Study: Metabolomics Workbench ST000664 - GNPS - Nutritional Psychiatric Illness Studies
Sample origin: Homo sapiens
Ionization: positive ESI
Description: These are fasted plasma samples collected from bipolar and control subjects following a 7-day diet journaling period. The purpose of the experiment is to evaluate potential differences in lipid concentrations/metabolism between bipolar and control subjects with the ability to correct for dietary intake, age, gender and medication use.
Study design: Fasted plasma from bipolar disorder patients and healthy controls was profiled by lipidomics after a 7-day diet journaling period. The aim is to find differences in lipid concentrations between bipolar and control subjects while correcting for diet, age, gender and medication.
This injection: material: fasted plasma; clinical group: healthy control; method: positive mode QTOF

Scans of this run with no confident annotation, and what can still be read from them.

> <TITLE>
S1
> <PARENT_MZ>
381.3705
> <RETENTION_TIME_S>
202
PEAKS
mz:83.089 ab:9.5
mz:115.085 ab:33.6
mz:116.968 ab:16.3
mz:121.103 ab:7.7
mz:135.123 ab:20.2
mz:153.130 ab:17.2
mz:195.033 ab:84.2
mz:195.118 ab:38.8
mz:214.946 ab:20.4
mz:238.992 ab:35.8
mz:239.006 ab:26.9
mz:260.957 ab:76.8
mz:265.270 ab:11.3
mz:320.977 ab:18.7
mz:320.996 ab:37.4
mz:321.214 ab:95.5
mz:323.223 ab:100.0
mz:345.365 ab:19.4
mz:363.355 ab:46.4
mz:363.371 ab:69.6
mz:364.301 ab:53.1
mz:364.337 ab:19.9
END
Tentative composition C25H49O2+. This scan alone may not settle the call.

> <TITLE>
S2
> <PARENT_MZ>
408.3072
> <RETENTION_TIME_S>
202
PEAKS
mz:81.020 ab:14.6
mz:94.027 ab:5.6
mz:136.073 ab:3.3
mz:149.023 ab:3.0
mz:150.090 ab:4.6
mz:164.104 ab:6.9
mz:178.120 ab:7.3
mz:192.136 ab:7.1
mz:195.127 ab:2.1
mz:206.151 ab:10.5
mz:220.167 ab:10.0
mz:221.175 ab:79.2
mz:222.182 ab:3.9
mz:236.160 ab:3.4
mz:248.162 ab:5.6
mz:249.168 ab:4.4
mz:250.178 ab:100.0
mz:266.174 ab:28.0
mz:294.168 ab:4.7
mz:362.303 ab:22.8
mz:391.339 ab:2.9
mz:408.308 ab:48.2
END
Tentative composition C24H42NO4+. This scan alone may not settle the call.

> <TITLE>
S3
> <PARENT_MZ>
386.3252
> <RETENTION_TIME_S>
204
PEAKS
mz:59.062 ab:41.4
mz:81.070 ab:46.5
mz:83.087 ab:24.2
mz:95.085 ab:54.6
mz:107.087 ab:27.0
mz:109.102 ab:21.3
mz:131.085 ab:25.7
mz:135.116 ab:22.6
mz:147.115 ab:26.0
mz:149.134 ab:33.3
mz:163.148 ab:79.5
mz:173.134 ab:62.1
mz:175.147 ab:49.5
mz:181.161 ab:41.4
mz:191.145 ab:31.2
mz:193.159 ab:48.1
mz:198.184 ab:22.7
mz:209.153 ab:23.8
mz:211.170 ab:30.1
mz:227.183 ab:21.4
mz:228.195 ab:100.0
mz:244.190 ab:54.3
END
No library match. Formula candidates: C22H44NO4+ (score 0.80, explains 78%). Under C22H44NO4+: fragment formulas: 228.195 C13H26NO2+, 173.134 C13H17+, 163.148 C12H19+.

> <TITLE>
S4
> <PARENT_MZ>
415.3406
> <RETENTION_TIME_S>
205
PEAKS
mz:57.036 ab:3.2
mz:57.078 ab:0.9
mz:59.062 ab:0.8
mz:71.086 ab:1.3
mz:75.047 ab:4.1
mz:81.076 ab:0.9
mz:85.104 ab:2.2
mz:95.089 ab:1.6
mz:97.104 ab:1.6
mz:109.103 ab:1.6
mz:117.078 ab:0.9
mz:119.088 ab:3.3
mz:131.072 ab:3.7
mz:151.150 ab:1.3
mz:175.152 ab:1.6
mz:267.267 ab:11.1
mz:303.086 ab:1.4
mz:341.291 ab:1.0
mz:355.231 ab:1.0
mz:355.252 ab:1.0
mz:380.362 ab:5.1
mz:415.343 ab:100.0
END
Tentative composition C24H47O5+. This scan alone may not settle the call.

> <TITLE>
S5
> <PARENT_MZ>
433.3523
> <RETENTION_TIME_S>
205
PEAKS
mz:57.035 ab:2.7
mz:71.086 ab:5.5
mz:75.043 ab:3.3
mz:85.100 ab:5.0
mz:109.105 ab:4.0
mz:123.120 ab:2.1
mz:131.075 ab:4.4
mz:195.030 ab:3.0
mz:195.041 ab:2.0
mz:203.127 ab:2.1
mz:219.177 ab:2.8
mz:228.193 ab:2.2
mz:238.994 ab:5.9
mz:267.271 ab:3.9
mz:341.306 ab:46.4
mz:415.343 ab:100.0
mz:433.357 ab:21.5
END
Peaks explained: 415.343 C24H47O5+, 341.306 C21H41O3+, 71.086 C5H11+. [M+H]+ of C24H48O6; a weak lead is 3-(2,3-Dihydroxypropoxy)-2-hydroxypropyl stearate, CCCCCCCCCCCCCCCCCC(=O)OCC(O)COCC(O)CO or something close to it.
Structure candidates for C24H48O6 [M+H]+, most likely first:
- 3-(2,3-Dihydroxypropoxy)-2-hydroxypropyl stearate, CCCCCCCCCCCCCCCCCC(=O)OCC(O)COCC(O)CO (0.62)
- CCCCCCCCCCCCCCCCCC(=O)OC(CO)COCC(O)CO (0.09)
- [2-(2,3-dihydroxypropoxy)-3-hydroxypropyl] octadecanoate, CCCCCCCCCCCCCCCCCC(=O)OCC(CO)OCC(O)CO (0.04)
- CC(C)CCCCCCCCCCCCCCC(=O)OCC(O)COCC(O)CO (0.03)
- none of these (0.22)

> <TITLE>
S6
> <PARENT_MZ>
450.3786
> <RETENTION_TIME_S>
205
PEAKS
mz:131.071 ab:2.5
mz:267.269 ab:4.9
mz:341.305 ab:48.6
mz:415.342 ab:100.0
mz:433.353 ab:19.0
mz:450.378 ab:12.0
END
Assigned ions: 433.353 C24H49O6+, 415.342 C24H47O5+, 341.305 C21H41O3+. [M+NH4]+ of C24H48O6; a weak lead is 3-(2,3-Dihydroxypropoxy)-2-hydroxypropyl stearate, CCCCCCCCCCCCCCCCCC(=O)OCC(O)COCC(O)CO or something close to it. Likely class: Glycerolipids.
Structure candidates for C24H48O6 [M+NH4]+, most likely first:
- 3-(2,3-Dihydroxypropoxy)-2-hydroxypropyl stearate, CCCCCCCCCCCCCCCCCC(=O)OCC(O)COCC(O)CO (0.65)
- CC(C)CCCCCCCCCCCCCCC(=O)OCC(O)COCC(O)CO (0.09)
- CCCCCCCCCCCCCCCCCC(=O)OC(CO)COCC(O)CO (0.04)
- [2-(2,3-dihydroxypropoxy)-3-hydroxypropyl] octadecanoate, CCCCCCCCCCCCCCCCCC(=O)OCC(CO)OCC(O)CO (0.04)
- none of these (0.18)

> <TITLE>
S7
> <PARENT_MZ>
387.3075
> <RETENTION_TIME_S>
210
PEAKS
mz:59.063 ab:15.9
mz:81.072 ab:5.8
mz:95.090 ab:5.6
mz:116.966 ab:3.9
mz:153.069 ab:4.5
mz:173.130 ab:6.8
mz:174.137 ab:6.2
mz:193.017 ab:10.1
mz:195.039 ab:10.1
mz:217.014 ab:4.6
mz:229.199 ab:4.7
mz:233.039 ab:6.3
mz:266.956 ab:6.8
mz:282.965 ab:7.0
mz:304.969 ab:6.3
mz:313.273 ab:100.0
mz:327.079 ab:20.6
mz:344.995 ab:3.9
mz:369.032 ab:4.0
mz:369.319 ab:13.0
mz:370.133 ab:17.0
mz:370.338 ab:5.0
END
C22H43O5+; most likely C22H42O5 as [M+H]+. No structure assigned. This scan alone may not settle the call.

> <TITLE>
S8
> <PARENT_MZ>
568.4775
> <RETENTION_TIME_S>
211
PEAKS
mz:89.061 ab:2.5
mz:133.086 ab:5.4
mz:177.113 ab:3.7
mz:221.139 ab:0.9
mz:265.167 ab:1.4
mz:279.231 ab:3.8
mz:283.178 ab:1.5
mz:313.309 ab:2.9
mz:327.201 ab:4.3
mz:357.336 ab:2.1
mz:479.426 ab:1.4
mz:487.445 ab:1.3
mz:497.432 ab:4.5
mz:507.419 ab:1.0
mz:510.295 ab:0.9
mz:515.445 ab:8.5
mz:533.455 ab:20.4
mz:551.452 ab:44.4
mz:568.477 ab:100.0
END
Tentative composition C30H66NO8+. The call may need more than this one scan.
Structure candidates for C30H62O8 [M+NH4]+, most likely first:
- CCCCCCCCCCCCCCCCOCCOCCOCCOCCOCCOCCOCCO (0.30)
- none of these (0.70)

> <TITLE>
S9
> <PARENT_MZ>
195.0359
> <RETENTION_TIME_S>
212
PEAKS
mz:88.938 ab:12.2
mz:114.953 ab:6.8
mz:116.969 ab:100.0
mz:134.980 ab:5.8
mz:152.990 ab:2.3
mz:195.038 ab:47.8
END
Reads as inorganic or metal-containing ion.

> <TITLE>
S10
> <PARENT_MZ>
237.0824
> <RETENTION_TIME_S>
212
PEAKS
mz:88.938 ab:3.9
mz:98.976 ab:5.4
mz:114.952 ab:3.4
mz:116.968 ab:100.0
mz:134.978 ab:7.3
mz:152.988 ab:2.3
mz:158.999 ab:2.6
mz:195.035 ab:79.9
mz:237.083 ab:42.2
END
Probably not a sample metabolite as such: calcium adduct ion, CaC8H21O3S+.

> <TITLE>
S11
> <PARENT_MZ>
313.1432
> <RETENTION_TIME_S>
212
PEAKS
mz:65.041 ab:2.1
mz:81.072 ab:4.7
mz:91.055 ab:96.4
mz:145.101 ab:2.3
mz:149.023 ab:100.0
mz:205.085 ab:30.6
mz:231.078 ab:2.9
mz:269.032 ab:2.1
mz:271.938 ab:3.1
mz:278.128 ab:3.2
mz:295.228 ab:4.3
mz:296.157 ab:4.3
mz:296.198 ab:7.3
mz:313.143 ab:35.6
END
Fragment formulas: 205.085 C12H13O3+, 149.023 C8H5O3+, 91.055 C7H7+. Likely Benzyl butyl phthalate, CCCCOC(=O)c1ccccc1C(=O)OCc1ccccc1 or a close isomer (C19H20O4, [M+H]+).
Structure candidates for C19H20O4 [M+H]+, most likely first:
- Benzyl butyl phthalate, CCCCOC(=O)c1ccccc1C(=O)OCc1ccccc1 (0.46)
- none of these (0.54)

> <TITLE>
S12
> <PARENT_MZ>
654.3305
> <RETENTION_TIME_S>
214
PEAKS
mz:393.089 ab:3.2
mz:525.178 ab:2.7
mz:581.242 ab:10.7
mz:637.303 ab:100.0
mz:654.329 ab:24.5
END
[M+NH4]+ of C33H50O8P2; best candidate, uncertain: CC(C)(C)c1ccc(OP2(=O)OCC3(CO2)COP(=O)(Oc2ccc(C(C)(C)C)cc2C(C)(C)C)OC3)c(C(C)(C)C)c1. This scan alone may not settle the call.
Structure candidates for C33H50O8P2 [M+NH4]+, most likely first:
- CC(C)(C)c1ccc(OP2(=O)OCC3(CO2)COP(=O)(Oc2ccc(C(C)(C)C)cc2C(C)(C)C)OC3)c(C(C)(C)C)c1 (0.56)
- none of these (0.44)

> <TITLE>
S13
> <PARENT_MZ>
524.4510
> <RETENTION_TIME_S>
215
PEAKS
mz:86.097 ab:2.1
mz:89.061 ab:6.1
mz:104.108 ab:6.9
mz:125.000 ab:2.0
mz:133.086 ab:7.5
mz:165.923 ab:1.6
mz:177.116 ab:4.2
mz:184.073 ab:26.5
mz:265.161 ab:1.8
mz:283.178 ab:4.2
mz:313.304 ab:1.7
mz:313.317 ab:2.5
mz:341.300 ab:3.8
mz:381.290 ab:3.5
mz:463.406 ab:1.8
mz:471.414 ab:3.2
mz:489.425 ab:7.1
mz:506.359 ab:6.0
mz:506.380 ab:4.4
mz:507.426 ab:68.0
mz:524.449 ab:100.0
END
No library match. No confident formula. Losses from the precursor: NH3 to 507.426. By mass alone: 104.108 C5H14NO+, 89.061 C4H9O2+.

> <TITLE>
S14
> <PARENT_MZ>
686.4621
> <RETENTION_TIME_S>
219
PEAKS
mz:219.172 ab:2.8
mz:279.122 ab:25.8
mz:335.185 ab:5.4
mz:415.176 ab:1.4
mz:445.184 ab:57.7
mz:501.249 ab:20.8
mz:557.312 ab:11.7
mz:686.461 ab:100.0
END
Assigned ions: 445.184 C24H29O8+, 279.122 C15H19O5+. C40H64NO8+; most likely C40H60O8 as [M+NH4]+. No structure assigned.
Structure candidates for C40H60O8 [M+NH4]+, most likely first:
- CC(C)(C)c1cc(CCC(=O)OCC2(COC(=O)CCc3cc(C(C)(C)C)c(O)c(C(C)(C)C)c3)COCOC2)cc(C(C)(C)C)c1O (in silico) (0.17)
- none of these (0.83)

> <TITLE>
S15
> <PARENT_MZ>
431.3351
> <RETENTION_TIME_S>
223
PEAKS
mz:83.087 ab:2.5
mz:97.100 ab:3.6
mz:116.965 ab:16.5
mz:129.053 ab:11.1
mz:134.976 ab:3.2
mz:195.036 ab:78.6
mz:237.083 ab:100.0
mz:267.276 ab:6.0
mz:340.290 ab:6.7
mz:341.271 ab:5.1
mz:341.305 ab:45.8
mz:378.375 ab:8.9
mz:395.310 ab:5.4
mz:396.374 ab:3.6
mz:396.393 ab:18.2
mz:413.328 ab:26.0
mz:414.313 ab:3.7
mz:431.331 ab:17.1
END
Fragment formulas: 413.328 C24H45O5+, 341.305 C21H41O3+. Tentative composition C24H47O6+. Much of the strong signal is not assigned to this ion.

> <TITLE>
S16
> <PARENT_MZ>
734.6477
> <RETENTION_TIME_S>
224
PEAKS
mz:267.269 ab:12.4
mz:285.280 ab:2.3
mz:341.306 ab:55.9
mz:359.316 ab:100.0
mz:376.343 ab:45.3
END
C42H88NO8+; most likely C21H42O4 as [2M+NH4]+. No structure assigned. This ion alone may not settle the call.

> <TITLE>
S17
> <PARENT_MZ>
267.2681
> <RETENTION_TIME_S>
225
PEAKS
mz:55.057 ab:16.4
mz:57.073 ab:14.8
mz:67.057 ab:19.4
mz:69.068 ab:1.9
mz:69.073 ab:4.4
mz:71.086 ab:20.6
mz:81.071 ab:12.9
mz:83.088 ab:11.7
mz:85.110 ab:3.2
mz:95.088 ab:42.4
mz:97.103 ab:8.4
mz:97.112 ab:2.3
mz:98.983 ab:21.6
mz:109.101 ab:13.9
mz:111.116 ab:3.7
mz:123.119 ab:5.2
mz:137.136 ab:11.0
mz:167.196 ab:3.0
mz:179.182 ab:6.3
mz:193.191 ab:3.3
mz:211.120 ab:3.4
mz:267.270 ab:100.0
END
The ion is C18H35O+. This scan alone may not settle the call.

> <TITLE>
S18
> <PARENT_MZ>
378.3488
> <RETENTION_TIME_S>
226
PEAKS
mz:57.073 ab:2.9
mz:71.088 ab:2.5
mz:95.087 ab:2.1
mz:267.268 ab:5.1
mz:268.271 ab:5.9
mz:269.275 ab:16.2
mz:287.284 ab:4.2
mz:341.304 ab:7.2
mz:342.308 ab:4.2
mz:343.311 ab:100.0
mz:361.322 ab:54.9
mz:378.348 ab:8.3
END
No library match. Formula candidates: C23H44N3O+ (score 0.69, explains 50%). The first would be C23H43N3O as [M+H]+. Under C23H44N3O+: peaks explained: 361.322 C23H41N2O+, 343.311 C23H39N2+.

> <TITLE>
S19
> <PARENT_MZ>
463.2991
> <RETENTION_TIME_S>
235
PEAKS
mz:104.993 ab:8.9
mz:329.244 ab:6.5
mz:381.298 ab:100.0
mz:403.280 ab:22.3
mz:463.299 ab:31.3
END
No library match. Formula candidates: C22H43N2O8+ (score 0.24, explains 90%). Losses from the precursor: C2H4O2 to 403.280.

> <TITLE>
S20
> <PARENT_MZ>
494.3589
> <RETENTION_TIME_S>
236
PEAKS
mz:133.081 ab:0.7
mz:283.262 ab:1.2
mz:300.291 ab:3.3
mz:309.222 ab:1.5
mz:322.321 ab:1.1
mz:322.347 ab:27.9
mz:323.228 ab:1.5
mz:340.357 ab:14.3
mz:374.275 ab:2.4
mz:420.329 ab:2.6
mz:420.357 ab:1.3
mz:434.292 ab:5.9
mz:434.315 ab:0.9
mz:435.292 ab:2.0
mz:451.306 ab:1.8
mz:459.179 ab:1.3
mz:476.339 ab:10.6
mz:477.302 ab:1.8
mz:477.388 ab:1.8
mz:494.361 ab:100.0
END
Likely the lipid LPE O-20:1 (C25H52NO6P, [M+H]+). This scan alone may not settle the call.

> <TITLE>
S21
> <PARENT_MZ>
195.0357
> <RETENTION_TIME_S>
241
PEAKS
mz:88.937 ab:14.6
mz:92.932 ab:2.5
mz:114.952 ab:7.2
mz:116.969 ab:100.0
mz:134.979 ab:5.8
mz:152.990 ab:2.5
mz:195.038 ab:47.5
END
Reads as inorganic or metal-containing ion.

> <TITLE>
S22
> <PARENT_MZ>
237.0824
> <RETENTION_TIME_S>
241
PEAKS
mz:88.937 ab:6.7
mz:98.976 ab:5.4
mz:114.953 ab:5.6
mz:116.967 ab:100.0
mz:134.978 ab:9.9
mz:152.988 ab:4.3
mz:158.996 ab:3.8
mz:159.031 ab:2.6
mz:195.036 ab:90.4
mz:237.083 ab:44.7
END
Probably not a sample metabolite as such: calcium adduct ion, CaC8H21O3S+.
